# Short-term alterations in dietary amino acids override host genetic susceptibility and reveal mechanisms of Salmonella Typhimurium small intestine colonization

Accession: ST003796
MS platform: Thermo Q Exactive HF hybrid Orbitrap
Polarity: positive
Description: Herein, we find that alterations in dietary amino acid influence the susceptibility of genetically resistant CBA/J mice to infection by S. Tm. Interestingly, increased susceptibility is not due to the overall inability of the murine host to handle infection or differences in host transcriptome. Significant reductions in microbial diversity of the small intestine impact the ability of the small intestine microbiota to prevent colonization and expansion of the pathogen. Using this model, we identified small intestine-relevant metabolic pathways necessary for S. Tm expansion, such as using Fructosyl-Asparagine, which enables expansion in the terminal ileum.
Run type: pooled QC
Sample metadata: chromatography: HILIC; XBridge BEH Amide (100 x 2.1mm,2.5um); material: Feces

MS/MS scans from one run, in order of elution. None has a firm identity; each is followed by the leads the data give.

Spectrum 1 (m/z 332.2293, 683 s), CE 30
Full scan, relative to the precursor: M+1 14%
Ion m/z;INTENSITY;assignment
84.0812;73;C5H10N+
101.1073;6;C5H13N2+
129.1022;35;C6H13N2O+
130.0864;7;C6H12NO2+
141.1030;2;
147.1131;10;C6H15N2O2+
168.1133;2;
169.0967;3;
186.1234;10;C8H16N3O2+
187.1078;2;
204.1344;25;C8H18N3O3+
314.2183;15;C14H28N5O3+ (loss of H2O)
315.2033;3;C14H27N4O4+ (loss of NH3)
332.2293;100;C14H30N5O4+ (precursor)
Which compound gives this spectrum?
Tentatively H-Lys-Gly-Lys-OH, NCCCCC(N)C(=O)NCC(=O)NC(CCCCN)C(=O)O or a related isomer (C14H29N5O4, [M+H]+). Confidence 0.53.
Ranked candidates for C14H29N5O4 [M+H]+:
  0.53 H-Lys-Gly-Lys-OH, NCCCCC(N)C(=O)NCC(=O)NC(CCCCN)C(=O)O
  0.47 none of these

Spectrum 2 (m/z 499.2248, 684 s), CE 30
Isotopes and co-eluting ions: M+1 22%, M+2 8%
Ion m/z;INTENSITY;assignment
70.0652;19;C4H8N+
84.0817;3;C5H10N+
85.0405;2;C3H5N2O+
114.1024;3;C5H12N3+
116.0714;4;C5H10NO2+
158.0922;2;C6H12N3O2+
175.1188;4;C6H15N4O2+
180.0856;3;
241.0316;3;
257.1611;3;C11H21N4O3+
285.2446;2;
295.1497;6;C11H23N2O7+
308.0548;2;
337.1721;10;C12H25N4O7+
481.2070;3;
482.2046;2;
499.2249;100;C18H35N4O12+ (precursor)
What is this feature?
Ion formula probably C18H35N4O12+. Confidence 0.74.
Ranked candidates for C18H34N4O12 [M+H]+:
  0.10 NC(N)=NCCCC(N)C(=O)OCC1OC(CO)(OC2C(CO)OC(O)C(O)C2O)C(O)C1O
  0.09 NC(N)=NCCCC(N)C(=O)OCC1OC(OC2(CO)OC(CO)C(O)C2O)C(O)C(O)C1O
  0.07 NC(N)=NCCCC(NCC1(O)OCC(O)C(OC2OC(CO)C(O)C(O)C2O)C1O)C(=O)O
  0.05 NC(N)=NCCCC(N)C(=O)OCC1(OC2OC(CO)C(O)C(O)C2O)OC(CO)C(O)C1O
  0.05 NC(N)=NCCCC(N)C(=O)OC1C(O)C(CO)OC(OC2C(CO)OC(O)C(O)C2O)C1O
  0.64 none of these

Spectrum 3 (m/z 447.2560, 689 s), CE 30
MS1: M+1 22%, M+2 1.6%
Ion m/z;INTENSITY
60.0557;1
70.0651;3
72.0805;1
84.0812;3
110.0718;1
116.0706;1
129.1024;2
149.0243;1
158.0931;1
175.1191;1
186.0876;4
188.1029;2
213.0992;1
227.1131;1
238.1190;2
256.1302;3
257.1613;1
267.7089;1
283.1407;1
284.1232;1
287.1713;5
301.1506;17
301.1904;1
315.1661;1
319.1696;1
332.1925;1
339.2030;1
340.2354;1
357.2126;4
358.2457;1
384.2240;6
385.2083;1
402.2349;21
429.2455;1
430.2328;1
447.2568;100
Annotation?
Precursor loses CH3NO to 402.2349. Candidate ion formulas, none certain: C18H35N6O7+ (score 0.74, explains 97%). Top candidate: [M+H]+ of C18H34N6O7. Under C18H35N6O7+: fragment formulas: 429.2455 C18H33N6O6+, 402.2349 C17H32N5O6+, 385.2083 C17H29N4O6+, 384.2240 C17H30N5O5+, 357.2126 C16H29N4O5+, 339.2030 C16H27N4O4+, 332.1925 C13H26N5O5+, 301.1506 C12H21N4O5+, 287.1713 C12H23N4O4+, 257.1613 C11H21N4O3+, 256.1302 C11H18N3O4+, 238.1190 C11H16N3O3+, 188.1029 C7H14N3O3+, 186.0876 C7H12N3O3+, 175.1191 C6H15N4O2+, 129.1024 C6H13N2O+, 116.0706 C5H10NO2+, 84.0812 C5H10N+, 70.0651 C4H8N+.
